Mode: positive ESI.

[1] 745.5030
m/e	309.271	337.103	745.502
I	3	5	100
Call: Best ion formula, uncertain: C38H74NaO12+. This ion alone may not settle the call. tR 507 s.

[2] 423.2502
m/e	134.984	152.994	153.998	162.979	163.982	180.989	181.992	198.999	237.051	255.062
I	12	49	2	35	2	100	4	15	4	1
ion	C3H4O4P+	C3H6O5P+	-	C4H4O5P+	-	C4H6O6P+	-	C4H8O7P+	C8H14O6P+ (loss of C12H26O)	-
Call: [M+H]+ of C20H39O7P; best candidate, uncertain: dibutyl 2-dibutoxyphosphorylbutanedioate, CCCCOC(=O)CC(C(=O)OCCCC)P(=O)(OCCCC)OCCCC. A better scan would help confirm this. tR 448 s.
Chance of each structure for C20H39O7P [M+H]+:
- dibutyl 2-dibutoxyphosphorylbutanedioate, CCCCOC(=O)CC(C(=O)OCCCC)P(=O)(OCCCC)OCCCC: 0.57
- other: 0.43

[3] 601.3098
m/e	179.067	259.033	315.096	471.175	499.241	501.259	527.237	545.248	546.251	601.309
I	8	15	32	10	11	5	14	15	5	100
ion	C8H12NaO3+	-	-	C20H33NaO9P+ (loss of C8H18O)	-	-	C24H41NaO9P+ (loss of C4H10O)	C24H43NaO10P+ (loss of C4H8)	-	precursor
Call: C28H51NaO10P+; most likely C28H51O10P as [M+Na]+. No structure assigned. tR 491 s.

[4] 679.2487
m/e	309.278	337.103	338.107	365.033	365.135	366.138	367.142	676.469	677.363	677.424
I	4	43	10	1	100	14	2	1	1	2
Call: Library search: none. Formula candidates: C29H43O18+ (score 0.17, explains 89%). tR 508 s.

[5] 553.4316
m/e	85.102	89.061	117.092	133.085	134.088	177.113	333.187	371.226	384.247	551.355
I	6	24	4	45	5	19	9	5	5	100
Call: C29H61O9+; most likely C29H60O9 as [M+H]+. No structure assigned. tR 436 s.

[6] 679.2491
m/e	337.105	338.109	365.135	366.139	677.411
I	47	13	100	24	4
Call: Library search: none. Formula candidates: C29H43O18+ (score 0.08, explains 93%). tR 597 s.

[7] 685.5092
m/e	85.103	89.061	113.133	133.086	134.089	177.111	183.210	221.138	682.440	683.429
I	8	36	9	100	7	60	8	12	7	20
ion	C6H13+	C4H9O2+	C8H17+	C6H13O3+	-	C8H17O4+	C13H27+	C10H21O5+	-	-
Call: C35H73O12+; most likely C35H72O12 as [M+H]+. No structure assigned. Likely class: Organooxygen compounds. tR 439 s.
Chance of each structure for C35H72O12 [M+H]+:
- CCCCCCCCCCCCCOCCOCCOCCOCCOCCOCCOCCOCCOCCOCCOCCO: 0.42
- CC(C)CCCCCCCCCCOCCOCCOCCOCCOCCOCCOCCOCCOCCOCCOCCO: 0.05
- other: 0.53

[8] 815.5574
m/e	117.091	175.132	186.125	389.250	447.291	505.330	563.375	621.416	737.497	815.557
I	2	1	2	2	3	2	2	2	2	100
ion	C6H13O2+	C9H19O3+	-	-	-	-	-	-	-	precursor
Call: Best ion formula, uncertain: C46H81NaO8P+. This ion alone may not settle the call. tR 586 s.

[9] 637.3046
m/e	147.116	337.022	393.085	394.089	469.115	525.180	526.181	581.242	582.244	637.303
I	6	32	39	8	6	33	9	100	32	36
ion	C11H15+	-	C15H23O8P2+	-	C21H27O8P2+ (loss of C12H24)	C25H35O8P2+ (loss of C8H16)	-	C29H43O8P2+ (loss of C4H8)	-	precursor
Call: Best ion formula, uncertain: C33H51O8P2+. tR 497 s.
Chance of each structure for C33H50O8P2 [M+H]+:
- CC(C)(C)c1ccc(OP2(=O)OCC3(CO2)COP(=O)(Oc2ccc(C(C)(C)C)cc2C(C)(C)C)OC3)c(C(C)(C)C)c1: 0.47
- other: 0.53

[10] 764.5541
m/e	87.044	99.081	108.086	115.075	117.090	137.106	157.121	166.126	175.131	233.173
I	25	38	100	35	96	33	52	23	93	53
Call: Best ion formula, uncertain: C44H79NO7P+. A better scan would help confirm this. tR 573 s.

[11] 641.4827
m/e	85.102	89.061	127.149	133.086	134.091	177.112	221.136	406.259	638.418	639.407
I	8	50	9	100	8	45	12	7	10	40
ion	C6H13+	C4H9O2+	C9H19+	C6H13O3+	-	C8H17O4+	-	-	-	-
Call: C33H69O11+; most likely C33H68O11 as [M+H]+. No structure assigned. Likely class: Organooxygen compounds. A better scan would help confirm this. tR 437 s.
Chance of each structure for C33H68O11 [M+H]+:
- C13-Alcohol-10-ethoxylate, CCCCCCCCCCCCCOCCOCCOCCOCCOCCOCCOCCOCCOCCOCCO: 0.27
- other: 0.73

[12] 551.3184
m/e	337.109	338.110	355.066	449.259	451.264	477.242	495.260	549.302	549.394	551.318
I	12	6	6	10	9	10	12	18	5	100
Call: Best ion formula, uncertain: C28H48NaO9+. This ion alone may not settle the call. tR 506 s.

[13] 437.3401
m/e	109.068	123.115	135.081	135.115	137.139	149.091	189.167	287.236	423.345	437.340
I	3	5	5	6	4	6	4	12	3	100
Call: Ion formula C30H45O2+; adduct and structure open. A better scan would help confirm this. tR 534 s.

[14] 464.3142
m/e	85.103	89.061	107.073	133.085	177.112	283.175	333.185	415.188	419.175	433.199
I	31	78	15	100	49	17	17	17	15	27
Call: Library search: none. Formula candidates: C23H47NO6P+ (score 0.28, explains 67%). By mass alone: 89.061 C4H9O2+, 85.103 C6H13+. Possible markers: 89.061 (polyethylene glycol unit). tR 435 s.

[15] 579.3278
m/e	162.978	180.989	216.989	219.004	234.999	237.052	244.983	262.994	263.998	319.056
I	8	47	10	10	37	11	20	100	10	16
ion	C4H4O5P+	C4H6O6P+	C7H6O6P+	C7H8O6P+	C7H8O7P+	C8H14O6P+	C8H6O7P+	C8H8O8P+	-	-
Call: Best ion formula, uncertain: C28H52O10P+. tR 492 s.

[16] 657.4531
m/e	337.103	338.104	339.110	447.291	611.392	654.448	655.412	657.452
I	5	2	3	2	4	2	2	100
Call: Ion formula C34H66NaO10+; adduct and structure open. A better scan would help confirm this. tR 510 s.

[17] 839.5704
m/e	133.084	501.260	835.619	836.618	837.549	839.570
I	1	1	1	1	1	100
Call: Best ion formula, uncertain: C41H84NaO15+. A better scan would help confirm this. tR 442 s.

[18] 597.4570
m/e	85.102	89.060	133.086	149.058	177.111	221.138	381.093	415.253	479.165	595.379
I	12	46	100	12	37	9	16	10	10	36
ion	C6H13+	C4H9O2+	C6H13O3+	-	C8H17O4+	C10H21O5+	-	C18H39O10+ (loss of C13H26)	-	-
Call: C31H65O10+; most likely C31H64O10 as [M+H]+. No structure assigned. Likely class: Organooxygen compounds. A better scan would help confirm this. tR 438 s.
Chance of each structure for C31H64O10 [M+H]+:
- CCCCCCCCCCCCCOCCOCCOCCOCCOCCOCCOCCOCCOCCO: 0.23
- CC(C)CCCCCCCCCCOCCOCCOCCOCCOCCOCCOCCOCCOCCO: 0.04
- CCCCCCCCCCC(C)COCCOCCOCCOCCOCCOCCOCCOCCOCCO: 0.03
- other: 0.70

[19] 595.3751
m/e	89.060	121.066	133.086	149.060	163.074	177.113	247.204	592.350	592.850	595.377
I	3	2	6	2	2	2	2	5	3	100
ion	-	C8H9O+	-	C9H9O2+	-	-	-	-	-	precursor
Call: Best ion formula, uncertain: C31H56NaO9+. This ion alone may not settle the call. tR 428 s.

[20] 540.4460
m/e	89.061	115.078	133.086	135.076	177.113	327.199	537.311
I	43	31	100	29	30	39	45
ion	-	-	-	-	-	C14H31O8+	-
Call: C28H62NO8+; most likely C28H58O8 as [M+NH4]+. No structure assigned. tR 485 s.
Chance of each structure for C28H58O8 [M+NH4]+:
- CCCCCCCCCCCCCCOCCOCCOCCOCCOCCOCCOCCO: 0.36
- CCCCCCCCCCCCC(C)OCCOCCOCCOCCOCCOCCOCCO (in silico): 0.05
- other: 0.59

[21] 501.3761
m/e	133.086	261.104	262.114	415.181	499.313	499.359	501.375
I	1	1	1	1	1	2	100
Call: Best ion formula, uncertain: C26H54NaO7+. This ion alone may not settle the call. tR 478 s.

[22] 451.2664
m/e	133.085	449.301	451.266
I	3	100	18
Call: Best ion formula, uncertain: C23H40NaO7+. This ion alone may not settle the call. Much of the strong signal is not assigned to this ion. tR 477 s.

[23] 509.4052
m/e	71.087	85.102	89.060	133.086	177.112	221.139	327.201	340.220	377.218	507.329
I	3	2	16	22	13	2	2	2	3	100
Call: Ion formula C27H57O8+; adduct and structure open. A better scan would help confirm this. Much of the strong signal is not assigned to this ion. tR 436 s.

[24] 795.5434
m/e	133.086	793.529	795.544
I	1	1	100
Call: Best ion formula, uncertain: C39H80NaO14+. This ion alone may not settle the call. tR 433 s.

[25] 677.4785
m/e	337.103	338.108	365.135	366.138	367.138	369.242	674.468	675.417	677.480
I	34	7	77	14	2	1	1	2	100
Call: Best ion formula, uncertain: C34H70NaO11+. This ion alone may not settle the call. tR 469 s.

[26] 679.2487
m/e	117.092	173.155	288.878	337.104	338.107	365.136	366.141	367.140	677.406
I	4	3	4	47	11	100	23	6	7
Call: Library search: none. Formula candidates: C29H43O18+ (score 0.27, explains 87%). tR 616 s.

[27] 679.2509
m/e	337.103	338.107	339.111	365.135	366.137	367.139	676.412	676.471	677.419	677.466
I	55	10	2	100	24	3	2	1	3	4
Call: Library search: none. Formula candidates: C40H39O10+ (score 0.11, explains 80%). tR 490 s.

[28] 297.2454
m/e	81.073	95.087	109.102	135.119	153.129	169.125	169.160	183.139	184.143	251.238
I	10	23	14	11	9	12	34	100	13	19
ion	-	C7H11+	C8H13+ (loss of C10H20O3)	C10H15+ (loss of C8H18O3)	C10H17O+ (loss of C8H16O2)	C10H17O2+ (loss of C8H16O)	C11H21O+ (loss of C7H12O2)	C11H19O2+ (loss of C7H14O)	-	C17H31O+ (loss of CH2O2)
Call: C18H33O3+; most likely C18H32O3 as [M+H]+. No structure assigned. tR 423 s.

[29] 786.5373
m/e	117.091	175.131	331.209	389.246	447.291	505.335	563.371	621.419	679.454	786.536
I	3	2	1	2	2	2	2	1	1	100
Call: Best ion formula, uncertain: C44H78NNaO7P+. This ion alone may not settle the call. tR 573 s.

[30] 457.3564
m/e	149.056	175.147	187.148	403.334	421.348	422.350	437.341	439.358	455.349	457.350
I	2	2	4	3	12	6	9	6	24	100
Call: Best ion formula, uncertain: C30H47O3+. The selected precursor is its M+2 isotope peak. tR 483 s.

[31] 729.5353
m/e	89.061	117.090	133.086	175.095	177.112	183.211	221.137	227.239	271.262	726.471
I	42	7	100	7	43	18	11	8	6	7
ion	C4H9O2+	C6H13O2+	C6H13O3+	C8H15O4+	C8H17O4+	C13H27+	C10H21O5+	C15H31O+	C17H35O2+	-
Call: [M+H]+ of C37H76O13; a weak lead is CCCCCCCCCCCCCOCCOCCOCCOCCOCCOCCOCCOCCOCCOCCOCCOCCO or something close to it. Likely class: Organooxygen compounds. tR 444 s.
Chance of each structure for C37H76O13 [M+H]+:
- CCCCCCCCCCCCCOCCOCCOCCOCCOCCOCCOCCOCCOCCOCCOCCOCCO: 0.36
- CC(C)CCCCCCCCCCOCCOCCOCCOCCOCCOCCOCCOCCOCCOCCOCCOCCO: 0.06
- CCCCCCC(CCCCC)COCCOCCOCCOCCOCCOCCOCCOCCOCCOCCOCCOCCO: 0.05
- CCCCCCCC(CCCCC)OCCOCCOCCOCCOCCOCCOCCOCCOCCOCCOCCOCCO: 0.04
- other: 0.49

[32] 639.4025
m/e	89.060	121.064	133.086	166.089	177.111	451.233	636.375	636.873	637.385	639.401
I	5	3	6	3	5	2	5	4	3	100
ion	C4H9O2+ from *CCOCCO	-	C6H13O3+ from *CCOCCOCCO	-	C8H17O4+ from *CCOCCOCCOCCO	C22H36NaO8+ (loss of C11H24O2)	-	-	-	-
Call: Likely Nonoxynol-9, CCCCCCCCCc1ccc(OCCOCCOCCOCCOCCOCCOCCOCCOCCO)cc1 (C33H60O10, [M+Na]+). tR 428 s.
Chance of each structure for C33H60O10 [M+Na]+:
- Nonoxynol-9, CCCCCCCCCc1ccc(OCCOCCOCCOCCOCCOCCOCCOCCOCCO)cc1: 0.75
- other: 0.25

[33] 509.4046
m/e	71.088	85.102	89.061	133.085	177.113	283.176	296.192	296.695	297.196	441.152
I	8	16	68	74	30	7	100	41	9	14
ion	-	C6H13+	-	-	-	C12H27O7+	-	-	-	-
Call: C27H57O8+; most likely C27H56O8 as [M+H]+. No structure assigned. Likely class: Organooxygen compounds. tR 447 s.
Chance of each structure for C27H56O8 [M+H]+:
- CCCCCCCCCCCCCOCCOCCOCCOCCOCCOCCOCCO: 0.14
- CC(C)CCCCCCCCCCOCCOCCOCCOCCOCCOCCOCCO: 0.08
- other: 0.78

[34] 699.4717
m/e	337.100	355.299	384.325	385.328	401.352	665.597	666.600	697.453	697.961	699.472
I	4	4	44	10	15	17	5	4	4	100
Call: Tentatively the lipid PC 30:4 (C38H68NO8P, [M+H]+). The selected precursor is its M+1 isotope peak. tR 547 s.

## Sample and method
Source: Homo sapiens
Mass spectrometer: maXis
Preparation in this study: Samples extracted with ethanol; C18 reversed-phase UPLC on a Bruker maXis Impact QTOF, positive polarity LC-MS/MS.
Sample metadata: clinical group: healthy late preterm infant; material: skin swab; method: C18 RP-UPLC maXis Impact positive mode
